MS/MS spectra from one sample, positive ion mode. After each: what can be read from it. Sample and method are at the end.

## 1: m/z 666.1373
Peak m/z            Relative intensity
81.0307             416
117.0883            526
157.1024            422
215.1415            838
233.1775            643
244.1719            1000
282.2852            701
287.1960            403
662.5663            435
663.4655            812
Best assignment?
Likely inorganic or metal-containing ion. This scan alone may not settle the call. tR 9.9 min.

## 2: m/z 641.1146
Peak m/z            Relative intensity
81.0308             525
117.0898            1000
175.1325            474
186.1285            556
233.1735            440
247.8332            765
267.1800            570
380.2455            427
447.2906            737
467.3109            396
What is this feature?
Ion formula probably C30H25O16+. This scan alone may not settle the call. Much of the strong signal is not assigned to this ion. tR 9.7 min.

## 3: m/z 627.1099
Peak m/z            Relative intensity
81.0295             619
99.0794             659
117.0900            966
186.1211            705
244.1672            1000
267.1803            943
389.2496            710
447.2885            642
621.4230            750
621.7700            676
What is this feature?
Ion formula probably C20H29N4O15P2+. Much of the strong signal is not assigned to this ion. tR 9.5 min.

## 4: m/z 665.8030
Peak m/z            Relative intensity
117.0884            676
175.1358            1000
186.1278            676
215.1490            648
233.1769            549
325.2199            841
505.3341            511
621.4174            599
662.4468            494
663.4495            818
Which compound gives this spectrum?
Likely inorganic or metal-containing ion. This scan alone may not settle the call. tR 9.9 min.

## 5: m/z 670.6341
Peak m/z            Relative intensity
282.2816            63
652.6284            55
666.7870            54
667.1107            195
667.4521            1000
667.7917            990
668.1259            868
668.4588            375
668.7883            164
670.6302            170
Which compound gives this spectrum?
Ion formula probably C41H84NO5+. Much of the strong signal is not assigned to this ion. tR 9.9 min.

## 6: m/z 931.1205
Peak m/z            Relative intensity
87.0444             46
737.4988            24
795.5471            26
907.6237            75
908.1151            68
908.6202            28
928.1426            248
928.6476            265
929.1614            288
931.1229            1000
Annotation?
By mass alone: 87.0444 C4H7O2+. tR 9.6 min.

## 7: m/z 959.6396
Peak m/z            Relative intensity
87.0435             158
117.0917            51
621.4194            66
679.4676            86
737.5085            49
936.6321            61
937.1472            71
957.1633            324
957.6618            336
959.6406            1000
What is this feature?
By mass alone: 117.0917 C6H13O2+, 87.0435 C4H7O2+. tR 9.8 min.

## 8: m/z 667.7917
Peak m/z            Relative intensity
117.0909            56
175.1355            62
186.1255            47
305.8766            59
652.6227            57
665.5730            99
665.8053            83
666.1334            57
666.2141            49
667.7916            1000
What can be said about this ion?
Likely inorganic or metal-containing ion. This scan alone may not settle the call. tR 9.9 min.

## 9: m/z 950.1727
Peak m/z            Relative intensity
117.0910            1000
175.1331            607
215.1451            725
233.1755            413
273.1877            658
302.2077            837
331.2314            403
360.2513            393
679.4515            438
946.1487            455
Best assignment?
By mass alone: 117.0910 C6H13O2+. tR 9.8 min.

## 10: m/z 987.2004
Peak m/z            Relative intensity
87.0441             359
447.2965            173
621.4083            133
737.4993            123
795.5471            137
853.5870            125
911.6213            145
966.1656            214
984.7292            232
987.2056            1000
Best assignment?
By mass alone: 87.0441 C4H7O2+. tR 10.0 min.

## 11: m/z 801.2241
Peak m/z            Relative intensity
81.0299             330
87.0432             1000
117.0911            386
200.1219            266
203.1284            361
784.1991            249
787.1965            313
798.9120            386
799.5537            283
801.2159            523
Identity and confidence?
Precursor loses NH3 to 784.1991. By mass alone: 117.0911 C6H13O2+. tR 10.1 min.

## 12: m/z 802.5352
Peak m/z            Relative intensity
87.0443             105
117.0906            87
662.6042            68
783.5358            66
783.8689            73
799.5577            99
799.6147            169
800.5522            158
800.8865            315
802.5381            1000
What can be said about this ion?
By mass alone: 87.0443 C4H7O2+. tR 10.0 min.

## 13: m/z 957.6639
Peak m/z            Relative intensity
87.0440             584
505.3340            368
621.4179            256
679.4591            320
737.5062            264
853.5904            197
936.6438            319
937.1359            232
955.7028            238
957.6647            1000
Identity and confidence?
By mass alone: 87.0440 C4H7O2+. tR 9.8 min.

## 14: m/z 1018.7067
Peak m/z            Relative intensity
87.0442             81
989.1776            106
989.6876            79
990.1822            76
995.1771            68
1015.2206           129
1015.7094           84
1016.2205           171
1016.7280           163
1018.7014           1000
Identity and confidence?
By mass alone: 87.0442 C4H7O2+. tR 10.1 min.

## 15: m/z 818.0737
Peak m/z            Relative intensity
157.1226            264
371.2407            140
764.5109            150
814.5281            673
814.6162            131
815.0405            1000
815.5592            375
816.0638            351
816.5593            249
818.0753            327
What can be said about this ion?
By mass alone: 157.1226 C9H17O2+. tR 9.6 min.

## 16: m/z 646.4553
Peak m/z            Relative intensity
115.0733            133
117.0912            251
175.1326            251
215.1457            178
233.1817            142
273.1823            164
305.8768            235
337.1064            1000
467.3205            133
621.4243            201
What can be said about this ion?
By mass alone: 117.0912 C6H13O2+. tR 9.7 min.

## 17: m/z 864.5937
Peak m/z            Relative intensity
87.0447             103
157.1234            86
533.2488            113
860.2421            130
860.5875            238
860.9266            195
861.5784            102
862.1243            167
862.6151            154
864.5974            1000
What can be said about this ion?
By mass alone: 87.0447 C4H7O2+. tR 9.9 min.

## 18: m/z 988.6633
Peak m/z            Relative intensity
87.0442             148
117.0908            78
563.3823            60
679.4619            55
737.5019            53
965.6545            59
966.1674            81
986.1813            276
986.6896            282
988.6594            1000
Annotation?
By mass alone: 117.0908 C6H13O2+, 87.0442 C4H7O2+. tR 10.0 min.

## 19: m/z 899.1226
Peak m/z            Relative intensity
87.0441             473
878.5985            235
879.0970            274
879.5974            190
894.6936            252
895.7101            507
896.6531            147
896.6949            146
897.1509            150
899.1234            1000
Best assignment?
By mass alone: 87.0441 C4H7O2+. tR 9.5 min.

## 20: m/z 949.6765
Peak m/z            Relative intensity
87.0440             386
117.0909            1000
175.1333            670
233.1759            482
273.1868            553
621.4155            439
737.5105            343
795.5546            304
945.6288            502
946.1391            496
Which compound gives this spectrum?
By mass alone: 117.0909 C6H13O2+, 87.0440 C4H7O2+. tR 9.8 min.

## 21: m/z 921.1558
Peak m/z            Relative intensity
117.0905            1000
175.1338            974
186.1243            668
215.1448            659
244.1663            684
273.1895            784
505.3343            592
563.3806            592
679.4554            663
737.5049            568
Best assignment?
Unknown. tR 9.5 min.

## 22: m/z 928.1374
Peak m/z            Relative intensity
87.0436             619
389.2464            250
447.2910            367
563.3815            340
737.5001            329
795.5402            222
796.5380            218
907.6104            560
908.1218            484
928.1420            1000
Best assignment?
By mass alone: 87.0436 C4H7O2+. tR 9.6 min.

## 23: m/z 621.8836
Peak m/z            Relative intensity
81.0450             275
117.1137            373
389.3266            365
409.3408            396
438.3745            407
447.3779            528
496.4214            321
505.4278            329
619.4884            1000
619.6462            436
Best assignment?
By mass alone: 117.1137 C4H13N4+, 81.0450 C4H5N2+. tR 9.6 min.

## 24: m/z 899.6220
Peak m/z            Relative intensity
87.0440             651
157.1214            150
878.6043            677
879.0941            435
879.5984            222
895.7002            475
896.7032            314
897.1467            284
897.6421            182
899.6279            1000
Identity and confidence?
By mass alone: 87.0440 C4H7O2+. tR 9.5 min.

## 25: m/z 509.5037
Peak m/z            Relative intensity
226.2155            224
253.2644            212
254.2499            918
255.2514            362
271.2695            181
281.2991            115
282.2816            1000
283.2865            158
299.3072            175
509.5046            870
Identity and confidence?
The ion is C32H65N2O2+. This scan alone may not settle the call. tR 9.7 min.

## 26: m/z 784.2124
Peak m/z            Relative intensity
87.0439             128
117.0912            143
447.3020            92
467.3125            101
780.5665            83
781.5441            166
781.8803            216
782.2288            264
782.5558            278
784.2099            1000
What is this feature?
By mass alone: 117.0912 C6H13O2+, 87.0439 C4H7O2+. tR 9.7 min.

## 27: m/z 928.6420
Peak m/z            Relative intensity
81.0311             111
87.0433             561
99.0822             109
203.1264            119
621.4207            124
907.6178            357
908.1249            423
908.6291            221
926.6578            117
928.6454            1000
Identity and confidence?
By mass alone: 87.0433 C4H7O2+. tR 9.7 min.

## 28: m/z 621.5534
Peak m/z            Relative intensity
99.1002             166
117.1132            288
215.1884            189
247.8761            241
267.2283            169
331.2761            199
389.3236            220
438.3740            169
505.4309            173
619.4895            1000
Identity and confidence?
By mass alone: 117.1132 C4H13N4+. tR 9.6 min.

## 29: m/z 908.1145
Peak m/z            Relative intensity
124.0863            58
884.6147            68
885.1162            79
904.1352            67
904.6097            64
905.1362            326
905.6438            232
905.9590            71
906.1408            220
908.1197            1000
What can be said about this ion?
By mass alone: 124.0863 C6H10N3+. tR 10.2 min.

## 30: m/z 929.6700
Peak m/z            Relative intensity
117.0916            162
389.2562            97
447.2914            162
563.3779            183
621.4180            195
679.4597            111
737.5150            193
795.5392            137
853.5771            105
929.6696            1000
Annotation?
By mass alone: 117.0916 C6H13O2+. tR 9.5 min.

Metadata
Organism: Homo sapiens
Instrument: maXis
Material: feces
Dataset: Danone fermentation study
Keywords: fecal, fermentation, fermented foods
